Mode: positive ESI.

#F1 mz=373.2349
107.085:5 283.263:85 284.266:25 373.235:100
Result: Best ion formula, uncertain: C21H34NaO4+. A better scan would help confirm this. RT = 405 s

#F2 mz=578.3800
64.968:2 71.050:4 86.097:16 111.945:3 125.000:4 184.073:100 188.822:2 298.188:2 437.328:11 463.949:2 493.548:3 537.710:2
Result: Likely formula C29H56NO8P ([M+H]+, ion C29H57NO8P+). Class: Glycerophospholipids. RT = 405 s.
Peaks: m/z 437.328 C26H45O5+ (loss of C3H12NO3P) | m/z 184.073 C5H15NO4P+ | m/z 125.000 C2H6O4P+ | m/z 86.097 C5H12N+

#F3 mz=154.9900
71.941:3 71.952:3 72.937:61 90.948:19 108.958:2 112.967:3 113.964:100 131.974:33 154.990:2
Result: Reads as inorganic or metal-containing ion. RT = 404 s

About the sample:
Organism or sample type: Mus musculus
Mass spectrometer: Q Exactive
Sex: female
Method: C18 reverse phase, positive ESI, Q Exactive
Extract: methanol-water (1:1)
Material: adrenal gland
Data set: ABX 3D Mouse Plates 17-21
